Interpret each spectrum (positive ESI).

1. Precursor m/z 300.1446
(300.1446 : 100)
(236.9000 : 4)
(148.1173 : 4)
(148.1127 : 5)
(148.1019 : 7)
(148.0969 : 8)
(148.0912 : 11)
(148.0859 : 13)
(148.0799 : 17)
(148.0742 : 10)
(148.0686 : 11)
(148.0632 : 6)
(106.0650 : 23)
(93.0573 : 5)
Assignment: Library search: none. No formula scored well. Small ions: 106.0650 C7H8N+. Observed at 18.9 min.

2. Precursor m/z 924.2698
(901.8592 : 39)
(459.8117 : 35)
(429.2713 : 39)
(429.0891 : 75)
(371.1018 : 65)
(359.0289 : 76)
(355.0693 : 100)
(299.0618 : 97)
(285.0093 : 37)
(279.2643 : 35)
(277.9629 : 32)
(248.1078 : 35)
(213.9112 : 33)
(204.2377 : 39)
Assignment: Likely siloxane background ion. A better scan would help confirm this. Observed at 18.9 min.

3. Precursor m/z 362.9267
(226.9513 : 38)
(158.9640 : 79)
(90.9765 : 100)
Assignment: Likely inorganic or metal-containing ion. Observed at 19.1 min.

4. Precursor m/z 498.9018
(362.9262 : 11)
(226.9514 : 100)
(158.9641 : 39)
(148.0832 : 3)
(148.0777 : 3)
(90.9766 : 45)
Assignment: Likely salt cluster ion: C7H3O10F6Na6+. Observed at 19.1 min.

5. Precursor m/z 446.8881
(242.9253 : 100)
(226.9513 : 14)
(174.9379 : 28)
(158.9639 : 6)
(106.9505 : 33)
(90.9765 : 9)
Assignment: Likely inorganic or metal-containing ion. Observed at 19.1 min.

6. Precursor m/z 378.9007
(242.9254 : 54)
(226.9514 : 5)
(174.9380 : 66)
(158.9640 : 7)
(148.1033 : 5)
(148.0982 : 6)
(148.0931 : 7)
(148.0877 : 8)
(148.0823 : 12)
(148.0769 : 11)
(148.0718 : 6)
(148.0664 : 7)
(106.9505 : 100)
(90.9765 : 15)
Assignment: Likely inorganic or metal-containing ion. Observed at 19.1 min.

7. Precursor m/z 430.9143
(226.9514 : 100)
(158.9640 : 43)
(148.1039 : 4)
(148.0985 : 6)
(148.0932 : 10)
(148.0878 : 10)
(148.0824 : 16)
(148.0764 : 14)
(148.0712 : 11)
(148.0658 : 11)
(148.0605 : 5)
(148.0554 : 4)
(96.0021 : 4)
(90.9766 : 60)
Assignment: Likely inorganic or metal-containing ion. Observed at 19.1 min.

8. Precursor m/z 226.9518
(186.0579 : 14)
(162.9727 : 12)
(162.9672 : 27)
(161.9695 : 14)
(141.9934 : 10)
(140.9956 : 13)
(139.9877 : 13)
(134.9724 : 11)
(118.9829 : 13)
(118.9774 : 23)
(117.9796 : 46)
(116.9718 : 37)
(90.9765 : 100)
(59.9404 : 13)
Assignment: Likely inorganic or metal-containing ion. Observed at 19.2 min.

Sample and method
Instrument: Orbitrap Fusion Lumos
Preparation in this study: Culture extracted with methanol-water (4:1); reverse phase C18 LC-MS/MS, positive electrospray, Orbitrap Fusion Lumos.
This injection: extract: methanol-water (4:1); method: C18 reverse phase, positive ESI, Orbitrap Fusion Lumos; run type: medium control; bile acid set: unconjugated (CD); genotype: expressing Bifidobacterium bile salt hydrolase; material: bacterial culture; strain: BL21(DE3)
Project: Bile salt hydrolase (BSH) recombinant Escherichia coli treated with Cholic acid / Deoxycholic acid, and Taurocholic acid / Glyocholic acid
